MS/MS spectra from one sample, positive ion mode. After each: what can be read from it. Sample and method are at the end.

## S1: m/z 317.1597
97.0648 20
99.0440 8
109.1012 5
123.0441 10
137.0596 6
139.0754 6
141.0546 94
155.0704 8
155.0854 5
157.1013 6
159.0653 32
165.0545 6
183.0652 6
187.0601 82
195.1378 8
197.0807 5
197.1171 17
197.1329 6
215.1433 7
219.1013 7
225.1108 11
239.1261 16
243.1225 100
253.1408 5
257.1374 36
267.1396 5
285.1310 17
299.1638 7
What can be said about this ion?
Ion C15H25O7+, likely [M+H]+ of C15H24O7; structure open. Elutes at 7.7 min.
Peak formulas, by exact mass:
- 257.1374 C13H21O5+ loss of C2H4O2
- 243.1225 C12H19O5+ loss of C3H6O2
- 219.1013 C13H15O3+ loss of C2H10O4
- 197.1171 C11H17O3+
- 197.0807 C10H13O4+
- 195.1378 C12H19O2+
- 187.0601 C8H11O5+
- 183.0652 C9H11O4+
- 165.0545 C9H9O3+
- 159.0653 C7H11O4+
- 157.1013 C12H13+
- 155.0854 C12H11+
- 155.0704 C8H11O3+
- 141.0546 C7H9O3+
- 139.0754 C8H11O2+
- 137.0596 C8H9O2+
- 123.0441 C7H7O2+
- 109.1012 C8H13+
- 99.0440 C5H7O2+
- 97.0648 C6H9O+

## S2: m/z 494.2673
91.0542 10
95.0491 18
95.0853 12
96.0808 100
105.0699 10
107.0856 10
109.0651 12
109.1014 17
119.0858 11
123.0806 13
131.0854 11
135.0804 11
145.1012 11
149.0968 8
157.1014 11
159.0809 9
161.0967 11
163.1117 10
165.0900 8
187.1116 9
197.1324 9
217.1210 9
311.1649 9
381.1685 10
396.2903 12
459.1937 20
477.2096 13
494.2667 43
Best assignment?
Candidate ion formulas, none certain: C26H41NO6P+, score 0.22. Neutral losses: H3PO4 to 396.2903. Small ions: 163.1117 C11H15O+, 157.1014 C12H13+, 149.0968 C10H13O+, 145.1012 C11H13+, 135.0804 C9H11O+, 131.0854 C10H11+, 123.0806 C8H11O+, 119.0858 C9H11+, 109.1014 C8H13+, 109.0651 C7H9O+, 107.0856 C8H11+, 105.0699 C8H9+, 96.0808 C6H10N+, 95.0853 C7H11+, 95.0491 C6H7O+, 91.0542 C7H7+. Elutes at 7.8 min.

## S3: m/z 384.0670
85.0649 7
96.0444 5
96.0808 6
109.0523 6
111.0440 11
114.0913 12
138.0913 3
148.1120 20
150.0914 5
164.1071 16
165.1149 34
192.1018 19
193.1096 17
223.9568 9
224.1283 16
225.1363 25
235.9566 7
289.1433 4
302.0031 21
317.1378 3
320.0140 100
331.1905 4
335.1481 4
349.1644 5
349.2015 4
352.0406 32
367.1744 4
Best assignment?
Neutral losses: CH4O to 352.0406. Small ions: 164.1071 C10H14NO+, 148.1120 C10H14N+, 114.0913 C6H12NO+, 111.0440 C6H7O2+, 96.0808 C6H10N+, 96.0444 C5H6NO+, 85.0649 C5H9O+. Elutes at 7.8 min.

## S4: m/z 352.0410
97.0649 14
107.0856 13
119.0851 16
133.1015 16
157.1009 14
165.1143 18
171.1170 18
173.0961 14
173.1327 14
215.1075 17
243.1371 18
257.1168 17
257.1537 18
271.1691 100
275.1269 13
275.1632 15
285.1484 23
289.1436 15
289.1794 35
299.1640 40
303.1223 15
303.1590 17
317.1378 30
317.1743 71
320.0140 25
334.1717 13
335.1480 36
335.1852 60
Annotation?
Neutral losses: CH4O to 320.0140. Small ions: 133.1015 C10H13+, 119.0851 C9H11+, 107.0856 C8H11+, 97.0649 C6H9O+. Elutes at 7.8 min.

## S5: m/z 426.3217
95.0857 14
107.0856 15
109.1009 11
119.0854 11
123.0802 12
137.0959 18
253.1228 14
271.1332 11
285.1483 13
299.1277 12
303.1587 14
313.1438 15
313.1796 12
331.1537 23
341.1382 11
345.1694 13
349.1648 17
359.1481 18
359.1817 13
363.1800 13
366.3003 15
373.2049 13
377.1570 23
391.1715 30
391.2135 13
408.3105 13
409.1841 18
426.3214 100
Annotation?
Composition C24H44NO5+; not identified further. This scan alone may not settle the call. Much of the strong signal is not assigned to this ion. Elutes at 7.8 min.

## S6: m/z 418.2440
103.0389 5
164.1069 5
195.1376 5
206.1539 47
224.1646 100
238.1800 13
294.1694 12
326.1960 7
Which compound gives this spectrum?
Tentative composition C20H36NO8+. Elutes at 7.9 min.
Peak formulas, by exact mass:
- 326.1960 C17H28NO5+ loss of C3H8O3
- 238.1800 C14H24NO2+
- 224.1646 C13H22NO2+
- 206.1539 C13H20NO+
- 195.1376 C12H19O2+
- 164.1069 C10H14NO+
- 103.0389 C4H7O3+

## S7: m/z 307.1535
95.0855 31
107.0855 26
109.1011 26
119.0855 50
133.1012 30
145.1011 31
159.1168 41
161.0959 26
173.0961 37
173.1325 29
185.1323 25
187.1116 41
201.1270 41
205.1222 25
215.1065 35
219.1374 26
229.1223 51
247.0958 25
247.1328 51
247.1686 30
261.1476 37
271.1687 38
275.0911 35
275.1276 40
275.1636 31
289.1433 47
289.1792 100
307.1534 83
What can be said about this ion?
Composition C17H23O5+; not identified further. Elutes at 7.9 min.
Peak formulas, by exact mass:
- 307.1534 precursor
- 289.1433 C17H21O4+ loss of H2O
- 275.1276 C16H19O4+ loss of CH4O
- 261.1476 C16H21O3+ loss of CH2O2
- 247.1328 C15H19O3+ loss of C2H4O2
- 247.0958 C14H15O4+ loss of C3H8O
- 229.1223 C15H17O2+ loss of C2H6O3
- 219.1374 C14H19O2+ loss of C3H4O3
- 215.1065 C14H15O2+ loss of C3H8O3
- 205.1222 C13H17O2+
- 201.1270 C14H17O+
- 187.1116 C13H15O+
- 185.1323 C14H17+
- 173.1325 C13H17+
- 173.0961 C12H13O+
- 161.0959 C11H13O+
- 159.1168 C12H15+
- 145.1011 C11H13+
- 133.1012 C10H13+
- 119.0855 C9H11+
- 109.1011 C8H13+
- 107.0855 C8H11+
- 95.0855 C7H11+

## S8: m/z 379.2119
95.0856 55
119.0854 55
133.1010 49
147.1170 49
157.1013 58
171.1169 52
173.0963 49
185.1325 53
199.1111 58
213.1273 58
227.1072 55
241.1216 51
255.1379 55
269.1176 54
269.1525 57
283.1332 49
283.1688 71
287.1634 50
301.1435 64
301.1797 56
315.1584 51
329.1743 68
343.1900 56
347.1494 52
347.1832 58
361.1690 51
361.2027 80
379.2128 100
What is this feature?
Ion C21H31O6+, likely [M+H]+ of C21H30O6; structure open. Elutes at 8.0 min.
Peak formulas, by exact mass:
- 379.2128 precursor
- 361.2027 C21H29O5+ loss of H2O
- 343.1900 C21H27O4+ loss of 2 H2O
- 329.1743 C20H25O4+ loss of CH6O2
- 315.1584 C19H23O4+ loss of C2H8O2
- 301.1797 C19H25O3+ loss of C2H6O3
- 301.1435 C18H21O4+ loss of C3H10O2
- 287.1634 C18H23O3+ loss of C3H8O3
- 283.1688 C19H23O2+ loss of C2H8O4
- 283.1332 C18H19O3+ loss of C3H12O3
- 269.1525 C18H21O2+
- 213.1273 C15H17O+
- 199.1111 C14H15O+
- 185.1325 C14H17+
- 173.0963 C12H13O+
- 171.1169 C13H15+
- 157.1013 C12H13+
- 147.1170 C11H15+
- 133.1010 C10H13+
- 119.0854 C9H11+
- 95.0856 C7H11+

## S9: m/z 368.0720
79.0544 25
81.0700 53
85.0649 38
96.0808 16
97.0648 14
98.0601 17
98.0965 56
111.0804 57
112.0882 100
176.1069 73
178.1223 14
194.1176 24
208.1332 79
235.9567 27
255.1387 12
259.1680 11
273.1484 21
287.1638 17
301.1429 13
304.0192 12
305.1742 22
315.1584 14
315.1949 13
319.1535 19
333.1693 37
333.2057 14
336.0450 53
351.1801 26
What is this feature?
Neutral losses: CH4O to 336.0450. Small ions: 111.0804 C7H11O+, 98.0965 C6H12N+, 98.0601 C5H8NO+, 97.0648 C6H9O+, 96.0808 C6H10N+, 85.0649 C5H9O+, 81.0700 C6H9+, 79.0544 C6H7+. Elutes at 8.0 min.

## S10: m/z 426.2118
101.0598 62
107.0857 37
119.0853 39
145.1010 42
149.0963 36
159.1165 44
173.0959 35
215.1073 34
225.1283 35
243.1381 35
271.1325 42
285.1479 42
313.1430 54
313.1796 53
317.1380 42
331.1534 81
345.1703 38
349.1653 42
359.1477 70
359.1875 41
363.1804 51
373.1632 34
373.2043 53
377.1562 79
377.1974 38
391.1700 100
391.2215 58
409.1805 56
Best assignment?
Ion C21H32NO8+, likely [M+NH4]+ of C21H28O8; structure open. Elutes at 8.1 min.
Peak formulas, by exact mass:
- 373.1632 C21H25O6+ loss of 2 H2O + NH3
- 363.1804 C20H27O6+ loss of CH5NO2
- 359.1477 C20H23O6+ loss of CH9NO2
- 349.1653 C19H25O6+ loss of C2H7NO2
- 345.1703 C20H25O5+ loss of CH7NO3
- 331.1534 C19H23O5+ loss of C2H9NO3
- 317.1380 C18H21O5+
- 313.1796 C20H25O3+
- 313.1430 C19H21O4+
- 285.1479 C18H21O3+
- 243.1381 C16H19O2+
- 225.1283 C16H17O+
- 215.1073 C14H15O2+
- 173.0959 C12H13O+
- 159.1165 C12H15+
- 149.0963 C10H13O+
- 145.1010 C11H13+
- 119.0853 C9H11+
- 107.0857 C8H11+
- 101.0598 C5H9O2+

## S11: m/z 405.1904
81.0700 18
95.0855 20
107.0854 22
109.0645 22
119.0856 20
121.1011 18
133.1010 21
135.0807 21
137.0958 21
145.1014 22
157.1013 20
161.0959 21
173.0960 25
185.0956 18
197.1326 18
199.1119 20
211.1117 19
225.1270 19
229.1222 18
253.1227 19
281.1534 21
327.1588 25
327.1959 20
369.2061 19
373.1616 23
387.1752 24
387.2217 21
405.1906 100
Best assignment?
Ion C22H29O7+, likely [M+H]+ of C22H28O7; structure open. Elutes at 8.1 min.
Peak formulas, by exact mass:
- 405.1906 precursor
- 327.1959 C21H27O3+ loss of CH2O4
- 327.1588 C20H23O4+ loss of C2H6O3
- 281.1534 C19H21O2+
- 253.1227 C17H17O2+
- 229.1222 C15H17O2+
- 225.1270 C16H17O+
- 211.1117 C15H15O+
- 199.1119 C14H15O+
- 197.1326 C15H17+
- 185.0956 C13H13O+
- 173.0960 C12H13O+
- 161.0959 C11H13O+
- 157.1013 C12H13+
- 145.1014 C11H13+
- 137.0958 C9H13O+
- 135.0807 C9H11O+
- 133.1010 C10H13+
- 121.1011 C9H13+
- 119.0856 C9H11+
- 109.0645 C7H9O+
- 107.0854 C8H11+
- 95.0855 C7H11+
- 81.0700 C6H9+

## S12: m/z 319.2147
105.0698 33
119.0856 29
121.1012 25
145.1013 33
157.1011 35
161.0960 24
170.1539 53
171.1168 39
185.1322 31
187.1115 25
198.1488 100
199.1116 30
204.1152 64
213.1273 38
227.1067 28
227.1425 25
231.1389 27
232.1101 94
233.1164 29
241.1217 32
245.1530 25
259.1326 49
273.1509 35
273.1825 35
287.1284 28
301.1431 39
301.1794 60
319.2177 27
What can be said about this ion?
Small ions: 171.1168 C13H15+, 170.1539 C10H20NO+, 157.1011 C12H13+, 145.1013 C11H13+, 121.1012 C9H13+, 119.0856 C9H11+, 105.0698 C8H9+. Elutes at 8.1 min.

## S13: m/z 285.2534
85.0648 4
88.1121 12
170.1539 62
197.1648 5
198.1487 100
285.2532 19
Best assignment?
Tentatively N,N'-dipentylhexanediamide, CCCCCNC(=O)CCCCC(=O)NCCCCC (C16H32N2O2, [M+H]+). Class: Fatty Acyls. Elutes at 8.1 min.
Candidates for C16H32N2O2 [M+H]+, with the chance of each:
- 0.59 N,N'-dipentylhexanediamide, CCCCCNC(=O)CCCCC(=O)NCCCCC
- 0.06 N,N'-bis(3-methylbutyl)hexanediamide, CC(C)CCNC(=O)CCCCC(=O)NCCC(C)C
- 0.35 something else
Peak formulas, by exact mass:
- 285.2532 precursor
- 198.1487 C11H20NO2+ loss of C5H13N
- 197.1648 C11H21N2O+ loss of C5H12O
- 170.1539 C10H20NO+
- 88.1121 C5H14N+

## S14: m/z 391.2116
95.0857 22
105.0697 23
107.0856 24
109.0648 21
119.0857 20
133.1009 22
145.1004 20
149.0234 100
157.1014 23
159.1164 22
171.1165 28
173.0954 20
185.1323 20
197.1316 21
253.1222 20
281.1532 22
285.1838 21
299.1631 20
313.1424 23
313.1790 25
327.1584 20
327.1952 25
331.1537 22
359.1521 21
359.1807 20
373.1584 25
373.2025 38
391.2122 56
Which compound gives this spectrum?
Ion C22H31O6+, likely [M+H]+ of C22H30O6; structure open. Elutes at 8.2 min.
Candidates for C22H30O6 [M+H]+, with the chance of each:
- 0.37 Neoquassin, COC1=CC(C)C2CC3OC(O)CC4C(C)=C(OC)C(=O)C(C2(C)C1=O)C34C
- 0.04 CCOC1OC(=O)C23CCC(C)C(C)(CCC4=CC(=O)OC4)C2CCC2OC213
- 0.03 C=C1C(=O)C23CC1CCC2C12C(O)OC(OCC)C1C(C)(C)CCC2OC3=O
- 0.56 something else
Peak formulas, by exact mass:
- 391.2122 precursor
- 373.2025 C22H29O5+ loss of H2O
- 331.1537 C19H23O5+ loss of C3H8O
- 327.1952 C21H27O3+ loss of CH2O2 + H2O
- 327.1584 C20H23O4+ loss of C2H8O2
- 313.1790 C20H25O3+ loss of C2H6O3
- 313.1424 C19H21O4+ loss of C3H10O2
- 299.1631 C19H23O3+ loss of C3H8O3
- 285.1838 C19H25O2+
- 281.1532 C19H21O2+
- 197.1316 C15H17+
- 185.1323 C14H17+
- 173.0954 C12H13O+
- 171.1165 C13H15+
- 159.1164 C12H15+
- 157.1014 C12H13+
- 149.0234 C8H5O3+
- 145.1004 C11H13+
- 133.1009 C10H13+
- 119.0857 C9H11+
- 109.0648 C7H9O+
- 107.0856 C8H11+
- 105.0697 C8H9+
- 95.0857 C7H11+

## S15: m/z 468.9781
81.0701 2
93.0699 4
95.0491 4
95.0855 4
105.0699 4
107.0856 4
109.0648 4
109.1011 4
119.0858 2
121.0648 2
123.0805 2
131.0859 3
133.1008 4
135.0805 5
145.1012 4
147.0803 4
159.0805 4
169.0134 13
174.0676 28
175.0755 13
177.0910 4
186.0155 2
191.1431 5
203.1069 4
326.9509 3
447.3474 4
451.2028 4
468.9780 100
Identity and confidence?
Small ions: 145.1012 C11H13+, 135.0805 C9H11O+, 133.1008 C10H13+, 131.0859 C10H11+, 123.0805 C8H11O+, 121.0648 C8H9O+, 119.0858 C9H11+, 109.1011 C8H13+, 109.0648 C7H9O+, 107.0856 C8H11+, 105.0699 C8H9+, 95.0855 C7H11+, 95.0491 C6H7O+, 93.0699 C7H9+, 81.0701 C6H9+. Elutes at 8.2 min.

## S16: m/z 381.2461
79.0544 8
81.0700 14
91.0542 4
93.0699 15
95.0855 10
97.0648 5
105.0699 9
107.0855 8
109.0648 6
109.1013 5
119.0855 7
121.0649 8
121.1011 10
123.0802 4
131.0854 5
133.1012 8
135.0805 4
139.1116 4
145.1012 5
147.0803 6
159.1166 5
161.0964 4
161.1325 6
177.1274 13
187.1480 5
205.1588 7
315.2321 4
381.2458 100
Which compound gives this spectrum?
Candidate ion formulas, none certain: C22H37O3S+, score 0.50. If C22H37O3S+: fragments: 315.2321 C21H31O2+, 205.1588 C14H21O+, 187.1480 C14H19+, 177.1274 C12H17O+, 161.1325 C12H17+, 161.0964 C11H13O+, 159.1166 C12H15+, 147.0803 C10H11O+, 145.1012 C11H13+, 139.1116 C9H15O+, 135.0805 C9H11O+, 133.1012 C10H13+, 131.0854 C10H11+, 123.0802 C8H11O+, 121.1011 C9H13+, 121.0649 C8H9O+, 119.0855 C9H11+, 109.1013 C8H13+, 109.0648 C7H9O+, 107.0855 C8H11+, 105.0699 C8H9+, 97.0648 C6H9O+, 95.0855 C7H11+, 93.0699 C7H9+, 91.0542 C7H7+, 81.0700 C6H9+, 79.0544 C6H7+. Elutes at 8.2 min.

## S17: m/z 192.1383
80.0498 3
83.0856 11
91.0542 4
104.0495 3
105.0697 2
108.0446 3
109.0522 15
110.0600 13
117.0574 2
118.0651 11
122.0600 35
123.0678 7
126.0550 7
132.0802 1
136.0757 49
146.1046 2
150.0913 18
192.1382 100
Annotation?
Ion C12H18NO+, likely [M+H]+ of C12H17NO; structure open. Elutes at 8.2 min.
Peak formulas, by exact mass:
- 192.1382 precursor
- 150.0913 C9H12NO+ loss of C3H6
- 136.0757 C8H10NO+ loss of C4H8
- 123.0678 C7H9NO+•
- 122.0600 C7H8NO+ loss of C5H10
- 118.0651 C8H8N+ loss of C4H10O
- 110.0600 C6H8NO+ loss of C6H10
- 109.0522 C6H7NO+•
- 108.0446 C6H6NO+ loss of C6H12
- 104.0495 C7H6N+ loss of C5H12O
- 91.0542 C7H7+
- 83.0856 C6H11+
- 80.0498 C5H6N+

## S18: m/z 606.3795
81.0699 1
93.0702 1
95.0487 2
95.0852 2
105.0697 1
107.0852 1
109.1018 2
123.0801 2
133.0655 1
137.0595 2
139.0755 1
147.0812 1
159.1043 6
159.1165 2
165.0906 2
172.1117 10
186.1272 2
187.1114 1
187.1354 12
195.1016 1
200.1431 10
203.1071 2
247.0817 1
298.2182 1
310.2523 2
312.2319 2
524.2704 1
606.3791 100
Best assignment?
Candidate ion formulas, none certain: C37H52NO6+, score 0.62. If C37H52NO6+: fragments: 312.2319 C21H30NO+, 310.2523 C22H32N+, 203.1071 C13H15O2+, 200.1431 C14H18N+, 195.1016 C11H15O3+, 187.1114 C13H15O+, 186.1272 C13H16N+, 172.1117 C12H14N+, 165.0906 C10H13O2+, 159.1165 C12H15+, 147.0812 C10H11O+, 139.0755 C8H11O2+, 137.0595 C8H9O2+, 133.0655 C9H9O+, 123.0801 C8H11O+, 109.1018 C8H13+, 107.0852 C8H11+, 105.0697 C8H9+, 95.0852 C7H11+, 95.0487 C6H7O+, 93.0702 C7H9+, 81.0699 C6H9+. Elutes at 8.3 min.

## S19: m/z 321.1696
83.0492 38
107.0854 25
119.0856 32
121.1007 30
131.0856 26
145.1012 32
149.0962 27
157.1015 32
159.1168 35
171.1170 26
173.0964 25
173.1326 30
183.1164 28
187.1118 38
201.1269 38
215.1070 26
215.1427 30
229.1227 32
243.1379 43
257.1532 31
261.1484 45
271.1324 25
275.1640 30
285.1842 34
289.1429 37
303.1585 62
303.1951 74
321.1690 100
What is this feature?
Ion C18H25O5+, likely [M+H]+ of C18H24O5; structure open. Elutes at 8.3 min.
Peak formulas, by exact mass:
- 321.1690 precursor
- 303.1585 C18H23O4+ loss of H2O
- 289.1429 C17H21O4+ loss of CH4O
- 275.1640 C17H23O3+ loss of CH2O2
- 271.1324 C17H19O3+ loss of CH6O2
- 261.1484 C16H21O3+ loss of C2H4O2
- 257.1532 C17H21O2+ loss of CH2O2 + H2O
- 243.1379 C16H19O2+ loss of C2H6O3
- 229.1227 C15H17O2+ loss of C3H8O3
- 215.1427 C15H19O+
- 215.1070 C14H15O2+
- 201.1269 C14H17O+
- 187.1118 C13H15O+
- 183.1164 C14H15+
- 173.1326 C13H17+
- 173.0964 C12H13O+
- 171.1170 C13H15+
- 159.1168 C12H15+
- 157.1015 C12H13+
- 149.0962 C10H13O+
- 145.1012 C11H13+
- 131.0856 C10H11+
- 121.1007 C9H13+
- 119.0856 C9H11+
- 107.0854 C8H11+
- 83.0492 C5H7O+

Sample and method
Source given for the study: environmental samples
MS platform: Q Exactive
Method: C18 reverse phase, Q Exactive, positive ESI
Extract: solid phase extraction (PPL), methanol
Material: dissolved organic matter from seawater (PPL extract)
Dataset: Lab ETNP 2017 and 2018
Tags: DOM, marine metabolomes
MassIVE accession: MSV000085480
